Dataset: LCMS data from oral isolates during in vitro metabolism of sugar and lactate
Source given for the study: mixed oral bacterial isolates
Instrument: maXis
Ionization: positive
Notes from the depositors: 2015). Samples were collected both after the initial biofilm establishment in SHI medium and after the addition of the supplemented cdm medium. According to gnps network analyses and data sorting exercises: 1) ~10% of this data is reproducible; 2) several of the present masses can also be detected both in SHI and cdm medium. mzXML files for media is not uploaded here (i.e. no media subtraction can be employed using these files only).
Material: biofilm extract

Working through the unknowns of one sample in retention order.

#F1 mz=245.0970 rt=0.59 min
{"mz": [116.947,120.079,121.082,125.070,127.049,128.988,145.032,149.057,155.077,165.113,166.080,167.175,174.000,175.115,181.098,182.099,189.130,199.075,228.084,229.059,229.104,230.151], "rel_int": [95,283,92,278,100,100,110,97,98,97,122,97,93,100,999,102,112,93,100,127,97,102], "ion": ["","C8H10N+","","C6H9N2O+","C5H7N2O2+","","C6H9O2S+","","","","","","","","","","","","","","",""]}
Interpretation: Likely formula C10H16N2O3S ([M+H]+, ion C10H17N2O3S+). This scan alone may not settle the call.
Ranked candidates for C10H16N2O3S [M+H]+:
Cyclo(L-Pro-OMet), C[S+]([O-])CCC1NC(=O)C2CCCN2C1=O, p=15%
not listed, p=85%

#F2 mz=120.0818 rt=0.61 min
{"mz": [91.052,93.067,94.074,101.948,102.045,103.054,104.059,118.067,120.080], "rel_int": [127,113,139,117,60,812,129,131,999], "ion": ["","","","","","C8H7+ loss of NH3","","","C8H10N+ (precursor)"]}
Interpretation: The ion is C8H10N+. This scan alone may not settle the call.

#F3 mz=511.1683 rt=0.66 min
{"mz": [130.999,149.003,166.938,169.092,176.056,177.025,200.977,203.076,214.051,222.012,225.050,267.077,268.079,269.068,309.021,312.023,315.022,330.050,334.032,345.054,345.092,366.121], "rel_int": [42,42,38,33,44,48,36,138,34,34,39,999,106,61,33,41,34,36,36,40,37,37], "ion": ["","","","","","","","","","","","","","","","C9H11N3NaO6S+","","","","","",""]}
Interpretation: Best ion formula, uncertain: C20H32N4NaO6S2+. This scan alone may not settle the call.

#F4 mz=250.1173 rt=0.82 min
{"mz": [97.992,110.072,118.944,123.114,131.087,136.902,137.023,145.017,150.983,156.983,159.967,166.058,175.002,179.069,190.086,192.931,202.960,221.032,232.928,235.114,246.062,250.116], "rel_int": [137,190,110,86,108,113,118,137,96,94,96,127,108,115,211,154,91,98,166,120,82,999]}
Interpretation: Best ion formula, uncertain: C10H17N3NaO3+. Another ion of the same compound would help confirm this.

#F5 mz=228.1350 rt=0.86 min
{"mz": [113.035,113.108,113.961,116.960,128.950,141.102,142.107,145.930,147.117,163.940,169.096,170.098,175.073,177.041,184.984,186.960,199.007,211.107,212.033,212.110,226.223,228.134], "rel_int": [106,142,50,57,61,410,51,54,52,89,147,61,54,62,69,51,51,999,58,112,50,52], "ion": ["C4H5N2O2+","C6H13N2+","","","","C7H13N2O+ loss of C3H5NO2","","","","","C8H13N2O2+ loss of C2H5NO","","","","","","","C10H15N2O3+ loss of NH3","","","","C10H18N3O3+ (precursor)"]}
Interpretation: Best ion formula, uncertain: C10H18N3O3+.
Ranked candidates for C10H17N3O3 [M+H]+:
CC(C)CC1NC(=O)C(CC(N)=O)NC1=O, p=15%
Cordycedipeptide A, CCC(C)C1NC(=O)C(CC(N)=O)NC1=O, p=8%
not listed, p=77%

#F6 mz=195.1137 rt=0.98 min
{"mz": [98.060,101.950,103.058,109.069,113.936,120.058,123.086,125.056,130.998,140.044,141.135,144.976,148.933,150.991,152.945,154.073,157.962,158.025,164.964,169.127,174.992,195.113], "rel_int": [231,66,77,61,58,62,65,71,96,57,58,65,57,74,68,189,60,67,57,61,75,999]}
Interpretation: Best ion formula, uncertain: C10H15N2O2+. This scan alone may not settle the call.

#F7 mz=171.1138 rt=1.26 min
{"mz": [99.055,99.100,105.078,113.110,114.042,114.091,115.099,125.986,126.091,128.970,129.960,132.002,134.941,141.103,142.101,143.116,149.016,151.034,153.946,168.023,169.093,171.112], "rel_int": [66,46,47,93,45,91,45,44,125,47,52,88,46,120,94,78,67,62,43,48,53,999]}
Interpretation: The ion is C8H15N2O2+. This scan alone may not settle the call.

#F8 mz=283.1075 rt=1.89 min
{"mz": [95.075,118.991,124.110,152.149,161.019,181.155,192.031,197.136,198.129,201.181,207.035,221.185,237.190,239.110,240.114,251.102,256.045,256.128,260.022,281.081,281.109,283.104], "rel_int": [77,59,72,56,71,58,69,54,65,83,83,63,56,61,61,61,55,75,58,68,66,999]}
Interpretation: Best ion formula, uncertain: C14H16N2NaO3+. Another ion of the same compound would help confirm this.

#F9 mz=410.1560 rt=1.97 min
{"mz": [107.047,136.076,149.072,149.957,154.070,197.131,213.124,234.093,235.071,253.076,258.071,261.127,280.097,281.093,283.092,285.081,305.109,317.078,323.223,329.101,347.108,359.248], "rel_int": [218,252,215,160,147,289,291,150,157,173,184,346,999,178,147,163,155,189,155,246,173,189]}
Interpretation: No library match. Candidate ion formulas, none certain: C18H24N3O8+ (87% of fragment height).

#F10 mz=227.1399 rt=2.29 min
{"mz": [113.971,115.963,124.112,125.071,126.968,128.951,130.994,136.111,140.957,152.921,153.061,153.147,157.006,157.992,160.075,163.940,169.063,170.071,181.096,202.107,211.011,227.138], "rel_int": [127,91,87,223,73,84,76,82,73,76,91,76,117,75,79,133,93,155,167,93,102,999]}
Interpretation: The ion is C11H19N2O3+. This scan alone may not settle the call.

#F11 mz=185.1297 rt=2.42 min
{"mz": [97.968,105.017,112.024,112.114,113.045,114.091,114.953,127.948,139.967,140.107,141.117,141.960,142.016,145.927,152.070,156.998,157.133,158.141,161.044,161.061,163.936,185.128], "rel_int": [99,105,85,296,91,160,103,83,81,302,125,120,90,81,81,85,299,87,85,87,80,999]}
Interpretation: Best ion formula, uncertain: C9H17N2O2+.

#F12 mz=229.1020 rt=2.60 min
{"mz": [98.061,111.986,125.071,126.072,153.101,163.090,172.007,181.097,182.100,183.023,183.097,229.100], "rel_int": [31,31,248,29,72,26,37,999,123,28,34,82], "ion": ["","","C6H9N2O+","","C8H13N2O+ loss of C2H4OS","","","C9H13N2O2+ loss of CH4S","","","","C10H17N2O2S+ (precursor)"]}
Interpretation: [M+H]+ of C10H16N2O2S; a weak lead is cyclo(methionylpropyl), CSCCC1NC(=O)C2CCCN2C1=O or something close to it.
Ranked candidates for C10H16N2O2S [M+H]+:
cyclo(methionylpropyl), CSCCC1NC(=O)C2CCCN2C1=O, p=56%
not listed, p=44%

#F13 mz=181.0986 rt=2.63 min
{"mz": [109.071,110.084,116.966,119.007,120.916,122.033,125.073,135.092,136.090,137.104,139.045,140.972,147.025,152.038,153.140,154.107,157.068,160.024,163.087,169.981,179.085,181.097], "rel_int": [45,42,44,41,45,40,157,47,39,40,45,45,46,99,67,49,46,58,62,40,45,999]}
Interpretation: Best ion formula, uncertain: C9H13N2O2+. This scan alone may not settle the call.

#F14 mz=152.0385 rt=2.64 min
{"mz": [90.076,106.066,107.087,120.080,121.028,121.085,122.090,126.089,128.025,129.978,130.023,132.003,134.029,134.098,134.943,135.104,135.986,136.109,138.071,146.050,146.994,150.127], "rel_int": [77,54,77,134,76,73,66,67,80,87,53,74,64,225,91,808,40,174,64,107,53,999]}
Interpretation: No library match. Formula: undetermined.

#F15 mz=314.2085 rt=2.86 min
{"mz": [98.091,112.110,118.088,130.064,151.041,155.082,155.119,156.112,160.035,185.147,194.000,197.126,201.125,202.124,211.946,221.037,251.026,278.935,282.851,287.131,291.124,314.206], "rel_int": [120,156,137,124,130,158,201,118,139,145,137,304,999,152,126,248,130,135,148,133,135,379], "ion": ["","C7H14N+","C5H12NO2+","C9H8N+","","C7H11N2O2+","C8H15N2O+","C7H14N3O+","C4H6N3O4+","","","C10H17N2O2+","","C13H16NO+","","","","","","","","C15H28N3O4+ (precursor)"]}
Interpretation: Likely formula C15H27N3O4 ([M+H]+, ion C15H28N3O4+). This scan alone may not settle the call.
Ranked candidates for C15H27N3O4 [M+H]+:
CC(C)CC(N)C(=O)N1CCC(C(=O)NC(C)C(=O)O)CC1, p=15%
not listed, p=85%

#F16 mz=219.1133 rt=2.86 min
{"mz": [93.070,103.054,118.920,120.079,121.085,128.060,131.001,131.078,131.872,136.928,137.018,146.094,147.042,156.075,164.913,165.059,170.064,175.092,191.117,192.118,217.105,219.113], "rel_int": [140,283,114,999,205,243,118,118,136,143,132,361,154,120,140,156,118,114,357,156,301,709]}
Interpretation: Best ion formula, uncertain: C12H15N2O2+.

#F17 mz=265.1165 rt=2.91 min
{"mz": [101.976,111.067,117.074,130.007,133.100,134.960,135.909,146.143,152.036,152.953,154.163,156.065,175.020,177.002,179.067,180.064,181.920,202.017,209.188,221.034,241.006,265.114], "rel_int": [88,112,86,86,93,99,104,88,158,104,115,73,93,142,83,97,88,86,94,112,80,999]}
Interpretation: The ion is C11H18N2NaO4+. Another ion of the same compound would help confirm this.

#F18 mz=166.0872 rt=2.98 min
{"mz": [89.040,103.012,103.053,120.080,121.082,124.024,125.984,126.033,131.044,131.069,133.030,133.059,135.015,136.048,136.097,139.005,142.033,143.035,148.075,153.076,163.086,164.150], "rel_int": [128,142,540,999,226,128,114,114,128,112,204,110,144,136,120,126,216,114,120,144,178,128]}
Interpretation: Likely formula C9H11NO2 ([M+H]+, ion C9H12NO2+). Some main peaks are unassigned, so the spectrum may be mixed.

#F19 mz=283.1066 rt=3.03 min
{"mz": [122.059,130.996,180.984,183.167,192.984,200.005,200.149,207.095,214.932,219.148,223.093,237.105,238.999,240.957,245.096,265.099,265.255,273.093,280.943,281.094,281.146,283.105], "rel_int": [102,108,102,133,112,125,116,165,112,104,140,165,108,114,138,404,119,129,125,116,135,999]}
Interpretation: Best ion formula, uncertain: C16H15N2O3+. This scan alone may not settle the call.

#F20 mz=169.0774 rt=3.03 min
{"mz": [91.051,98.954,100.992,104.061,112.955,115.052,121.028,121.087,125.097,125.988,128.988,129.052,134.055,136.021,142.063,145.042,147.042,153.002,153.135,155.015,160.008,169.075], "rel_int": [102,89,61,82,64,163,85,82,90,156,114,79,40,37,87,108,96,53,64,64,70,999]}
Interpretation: Best ion formula, uncertain: C11H9N2+. This scan alone may not settle the call.

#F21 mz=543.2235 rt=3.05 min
{"mz": [146.052,193.033,219.026,221.935,262.125,280.103,281.099,282.108,283.105,284.111,285.121,296.065,299.090,301.069,311.872,315.043,317.079,319.087,371.457,377.882,433.106,488.503], "rel_int": [68,68,107,65,70,79,145,74,999,122,170,97,84,91,68,73,70,71,73,94,66,90], "ion": ["","","","","","C14H15N3NaO2+","","","","","","","","","","","","","","","C20H18N4NaO6+",""]}
Interpretation: The ion is C28H32N4NaO6+. This scan alone may not settle the call.

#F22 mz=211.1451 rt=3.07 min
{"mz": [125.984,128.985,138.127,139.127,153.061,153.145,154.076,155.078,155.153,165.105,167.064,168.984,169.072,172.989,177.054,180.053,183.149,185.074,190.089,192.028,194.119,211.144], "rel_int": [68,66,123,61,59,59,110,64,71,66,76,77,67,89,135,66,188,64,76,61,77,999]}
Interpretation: [M+H]+ of C11H18N2O2; a weak lead is Cyclo(proline-leucine), CC(C)CC1NC(=O)C2CCCN2C1=O or something close to it.
